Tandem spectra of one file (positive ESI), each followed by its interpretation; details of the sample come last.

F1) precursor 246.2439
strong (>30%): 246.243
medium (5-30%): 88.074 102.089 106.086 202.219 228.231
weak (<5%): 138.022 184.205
Ion formula probably C14H32NO2+. This scan alone may not settle the call. (p = 0.85). It comes off at 4.9 min.
Peaks:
246.243 C14H32NO2+ (precursor)
228.231 C14H30NO+ (loss of H2O)

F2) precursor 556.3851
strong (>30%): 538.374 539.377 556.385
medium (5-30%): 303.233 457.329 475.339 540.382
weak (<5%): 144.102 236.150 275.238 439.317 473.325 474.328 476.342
Ion formula probably C30H54NO8+. (p = 0.69). It comes off at 5.0 min.
Peaks:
556.385 C30H54NO8+ (precursor)
538.374 C30H52NO7+ (loss of H2O)
475.339 C29H47O5+ (loss of CH7NO3)
457.329 C29H45O4+ (loss of CH9NO4)
303.233 C20H31O2+
275.238 C19H31O+
236.150 C10H22NO5+

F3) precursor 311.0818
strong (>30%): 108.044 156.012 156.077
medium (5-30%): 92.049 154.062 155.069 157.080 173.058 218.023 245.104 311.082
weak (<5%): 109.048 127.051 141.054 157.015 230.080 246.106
Likely Sulfadimethoxine, COc1cc(NS(=O)(=O)c2ccc(N)cc2)nc(OC)n1 (C12H14N4O4S, [M+H]+). (p = 0.79). It comes off at 4.7 min.
Candidates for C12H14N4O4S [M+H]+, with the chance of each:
Sulfadimethoxine, COc1cc(NS(=O)(=O)c2ccc(N)cc2)nc(OC)n1 0.79
sulphamoprine, COc1cc(OC)nc(NS(=O)(=O)c2ccc(N)cc2)n1 0.09
Sulfadoxine, COc1ncnc(NS(=O)(=O)c2ccc(N)cc2)c1OC 0.05
other 0.07
Peaks:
311.082 C12H15N4O4S+ (precursor)
245.104 C12H13N4O2+ (loss of H2O2S)
218.023 C6H8N3O4S+ (loss of C6H7N)
156.077 C6H10N3O2+
156.012 C6H6NO2S+
154.062 C6H8N3O2+
141.054 C7H9O3+
108.044 C6H6NO+
92.049 C6H6N+

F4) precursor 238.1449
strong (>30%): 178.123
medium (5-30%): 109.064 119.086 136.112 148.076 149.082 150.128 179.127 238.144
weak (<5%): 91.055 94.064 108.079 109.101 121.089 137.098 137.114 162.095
Likely formula C13H19NO3 ([M+H]+, ion C13H20NO3+). (p = 0.88). It comes off at 5.5 min.
Peaks:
238.144 C13H20NO3+ (precursor)
178.123 C11H16NO+ (loss of C2H4O2)
150.128 C10H16N+ (loss of C3H4O3)
148.076 C9H10NO+ (loss of C4H10O2)
136.112 C9H14N+
119.086 C9H11+
109.064 C7H9O+

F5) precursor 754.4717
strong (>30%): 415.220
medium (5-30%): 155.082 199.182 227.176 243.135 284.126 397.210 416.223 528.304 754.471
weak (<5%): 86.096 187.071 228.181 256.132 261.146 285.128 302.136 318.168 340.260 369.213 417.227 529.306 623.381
Ion formula probably C36H64N7O10+. (p = 0.69). It comes off at 4.5 min.
Peaks:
754.471 C36H64N7O10+ (precursor)
528.304 C24H42N5O8+
415.220 C18H31N4O7+
243.135 C12H15N6+
227.176 C12H23N2O2+
199.182 C11H23N2O+
155.082 C7H11N2O2+

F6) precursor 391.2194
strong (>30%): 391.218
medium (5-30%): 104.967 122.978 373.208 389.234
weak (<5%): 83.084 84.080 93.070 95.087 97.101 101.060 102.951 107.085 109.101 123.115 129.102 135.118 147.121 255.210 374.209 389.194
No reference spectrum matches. No formula scored well. Precursor loses H2O to 373.208. By mass alone: 135.118 C10H15+, 109.101 C8H13+, 107.085 C8H11+, 101.060 C5H9O2+, 97.101 C7H13+, 93.070 C7H9+, 84.080 C5H10N+. It comes off at 5.6 min.

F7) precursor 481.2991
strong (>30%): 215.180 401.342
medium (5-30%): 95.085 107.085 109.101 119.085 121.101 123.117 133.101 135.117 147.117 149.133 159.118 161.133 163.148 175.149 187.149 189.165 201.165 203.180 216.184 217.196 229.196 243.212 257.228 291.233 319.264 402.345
Likely formula C27H48O7S ([M+H-2H2O]+, ion C27H45O5S+). Likely class: Steroids and steroid derivatives. (p = 0.82). It comes off at 5.9 min.
Peaks:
401.342 C27H45O2+ (loss of SO3)
319.264 C21H35O2+
291.233 C19H31O2+
257.228 C19H29+
243.212 C18H27+
229.196 C17H25+
217.196 C16H25+
215.180 C16H23+
203.180 C15H23+
201.165 C15H21+
189.165 C14H21+
187.149 C14H19+
175.149 C13H19+
163.148 C12H19+
161.133 C12H17+
159.118 C12H15+
149.133 C11H17+
147.117 C11H15+
135.117 C10H15+
133.101 C10H13+
123.117 C9H15+
121.101 C9H13+
119.085 C9H11+
109.101 C8H13+
107.085 C8H11+
95.085 C7H11+

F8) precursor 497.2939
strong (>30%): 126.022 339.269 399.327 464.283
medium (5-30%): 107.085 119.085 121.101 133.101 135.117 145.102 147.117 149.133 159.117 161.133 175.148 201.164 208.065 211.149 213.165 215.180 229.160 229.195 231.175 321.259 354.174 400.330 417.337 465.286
The ion is C27H45O6S+. This scan alone may not settle the call. (p = 0.97). It comes off at 5.5 min.
Peaks:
417.337 C27H45O3+ (loss of SO3)
399.327 C27H43O2+ (loss of H2O4S)
339.269 C24H35O+
231.175 C16H23O+
229.195 C17H25+
229.160 C16H21O+
215.180 C16H23+
213.165 C16H21+
211.149 C16H19+
201.164 C15H21+
175.148 C13H19+
161.133 C12H17+
159.117 C12H15+
149.133 C11H17+
147.117 C11H15+
145.102 C11H13+
135.117 C10H15+
133.101 C10H13+
121.101 C9H13+
119.085 C9H11+
107.085 C8H11+

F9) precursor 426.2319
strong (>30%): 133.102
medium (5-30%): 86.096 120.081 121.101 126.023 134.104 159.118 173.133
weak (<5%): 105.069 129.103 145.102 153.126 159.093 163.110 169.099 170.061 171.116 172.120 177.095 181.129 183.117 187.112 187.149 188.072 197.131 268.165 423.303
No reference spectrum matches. No formula scored well. By mass alone: 173.133 C13H17+, 133.102 C10H13+, 121.101 C9H13+, 120.081 C8H10N+, 86.096 C5H12N+. It comes off at 4.5 min.

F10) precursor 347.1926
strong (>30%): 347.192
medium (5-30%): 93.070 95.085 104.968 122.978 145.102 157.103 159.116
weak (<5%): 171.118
Ion formula probably C14H27N4O6+. The call may need more than this one scan. It comes off at 5.6 min.

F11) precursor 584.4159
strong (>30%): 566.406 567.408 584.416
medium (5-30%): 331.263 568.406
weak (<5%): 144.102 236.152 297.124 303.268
Likely formula C32H57NO8 ([M+H]+, ion C32H58NO8+). (p = 0.74). It comes off at 5.4 min.
Peaks:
584.416 C32H58NO8+ (precursor)
566.406 C32H56NO7+ (loss of H2O)
331.263 C22H35O2+

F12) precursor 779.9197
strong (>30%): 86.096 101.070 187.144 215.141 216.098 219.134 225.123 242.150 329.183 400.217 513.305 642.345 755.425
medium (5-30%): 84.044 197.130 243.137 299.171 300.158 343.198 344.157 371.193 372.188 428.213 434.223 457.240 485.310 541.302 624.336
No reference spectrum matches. No formula scored well. By mass alone: 101.070 C4H9N2O+, 86.096 C5H12N+, 84.044 C4H6NO+. Often a marker: 86.096 (leucine or isoleucine immonium), 84.044 (glutamate or glutamine fragment); isomers are possible. It comes off at 4.4 min.

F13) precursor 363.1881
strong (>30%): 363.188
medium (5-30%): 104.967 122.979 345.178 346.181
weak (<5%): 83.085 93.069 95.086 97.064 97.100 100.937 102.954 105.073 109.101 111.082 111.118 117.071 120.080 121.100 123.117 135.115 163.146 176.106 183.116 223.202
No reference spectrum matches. No formula scored well. By mass alone: 123.117 C9H15+, 109.101 C8H13+, 97.100 C7H13+, 95.086 C7H11+, 83.085 C6H11+. It comes off at 5.2 min.

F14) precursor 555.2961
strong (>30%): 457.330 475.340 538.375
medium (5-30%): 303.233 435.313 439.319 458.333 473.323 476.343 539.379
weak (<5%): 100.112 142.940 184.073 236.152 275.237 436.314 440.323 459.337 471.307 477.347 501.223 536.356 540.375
The ion is C27H48NaO8S+. It comes off at 5.6 min.

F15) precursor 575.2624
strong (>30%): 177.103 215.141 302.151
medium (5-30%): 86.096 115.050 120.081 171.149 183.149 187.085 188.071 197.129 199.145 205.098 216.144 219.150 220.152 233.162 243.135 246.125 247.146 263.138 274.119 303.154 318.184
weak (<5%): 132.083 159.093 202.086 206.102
Likely formula C30H34N6O6 ([M+H]+, ion C30H35N6O6+). This scan alone may not settle the call. (p = 0.91). It comes off at 4.4 min.
Candidates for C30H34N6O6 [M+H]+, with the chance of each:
NC(CO)C(=O)NC(Cc1c[nH]c2ccccc12)C(=O)N1CCCC1C(=O)NC(Cc1c[nH]c2ccccc12)C(=O)O (in silico) 0.16
NC(Cc1c[nH]c2ccccc12)C(=O)NC(CO)C(=O)N1CCCC1C(=O)NC(Cc1c[nH]c2ccccc12)C(=O)O (in silico) 0.04
other 0.80
Peaks:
302.151 C16H20N3O3+
274.119 C14H16N3O3+
263.138 C14H19N2O3+
247.146 C14H19N2O2+
219.150 C13H19N2O+
215.141 C13H17N3+•
205.098 C11H13N2O2+
202.086 C12H12NO2+
199.145 C10H19N2O2+
197.129 C10H17N2O2+
188.071 C11H10NO2+
183.149 C10H19N2O+
177.103 C10H13N2O+
171.149 C9H19N2O+
120.081 C8H10N+
115.050 C4H7N2O2+
86.096 C5H12N+

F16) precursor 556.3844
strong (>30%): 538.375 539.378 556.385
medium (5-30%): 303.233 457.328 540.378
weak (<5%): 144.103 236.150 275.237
Ion formula probably C30H54NO8+. (p = 0.69). It comes off at 5.0 min.
Peaks:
556.385 C30H54NO8+ (precursor)
538.375 C30H52NO7+ (loss of H2O)
457.328 C29H45O4+ (loss of CH9NO4)
303.233 C20H31O2+

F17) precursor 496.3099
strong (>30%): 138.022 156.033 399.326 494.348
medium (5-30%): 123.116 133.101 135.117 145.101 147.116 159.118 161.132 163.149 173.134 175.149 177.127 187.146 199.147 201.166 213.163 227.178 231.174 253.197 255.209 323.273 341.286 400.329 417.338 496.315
Tentatively CC(CCC(=O)NC(CO)CS(=O)(=O)O)C1CCC2C3CCC4CC(O)CCC4(C)C3CCC12C or a related isomer (C27H47NO6S, [M+H-H2O]+). Likely class: Steroids and steroid derivatives. (p = 0.50). It comes off at 5.8 min.
Candidates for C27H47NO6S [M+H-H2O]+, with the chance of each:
CC(CCC(=O)NC(CO)CS(=O)(=O)O)C1CCC2C3CCC4CC(O)CCC4(C)C3CCC12C 0.40
CC(CCC(=O)NCC(O)CS(=O)(=O)O)C1CCC2C3CCC4CC(O)CCC4(C)C3CCC12C (in silico) 0.06
other 0.54
Peaks:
496.315 C27H46NO5S+ (precursor)
417.338 C27H45O3+ (loss of HNO2S)
399.326 C27H43O2+ (loss of H3NO3S)
323.273 C24H35+
255.209 C19H27+
231.174 C16H23O+
227.178 C17H23+
213.163 C16H21+
201.166 C12H25S+
199.147 C15H19+
177.127 C12H17O+
175.149 C13H19+
173.134 C13H17+
163.149 C12H19+
161.132 C12H17+
156.033 C3H10NO4S+
145.101 C11H13+
138.022 C3H8NO3S+
135.117 C10H15+
133.101 C10H13+
123.116 C9H15+

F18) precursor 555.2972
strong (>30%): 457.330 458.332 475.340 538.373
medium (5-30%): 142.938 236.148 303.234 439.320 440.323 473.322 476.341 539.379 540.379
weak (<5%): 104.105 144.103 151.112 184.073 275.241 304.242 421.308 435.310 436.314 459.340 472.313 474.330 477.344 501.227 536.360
Tentatively 5b-Cyprinol sulfate, CC(CCCC(CO)COS(=O)(=O)O)C1CCC2C3C(O)CC4CC(O)CCC4(C)C3CC(O)C12C or a related isomer (C27H48O8S, [M+Na]+). It comes off at 5.6 min.

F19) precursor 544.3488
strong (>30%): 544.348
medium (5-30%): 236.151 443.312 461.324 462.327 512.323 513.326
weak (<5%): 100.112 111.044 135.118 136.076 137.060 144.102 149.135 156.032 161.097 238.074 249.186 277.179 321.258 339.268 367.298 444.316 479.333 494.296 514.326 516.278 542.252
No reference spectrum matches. No formula scored well. Precursor loses CH4O to 512.323. By mass alone: 100.112 C6H14N+. It comes off at 5.2 min.

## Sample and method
Organism or sample type: Kyphosus hawaiiensis
Mass spectrometer: maXis
Preparation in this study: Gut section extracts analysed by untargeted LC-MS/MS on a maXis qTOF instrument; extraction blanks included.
Sample metadata: material: gut (foregut or midgut); setting: farmed; treatment: Sargassum diet
Title: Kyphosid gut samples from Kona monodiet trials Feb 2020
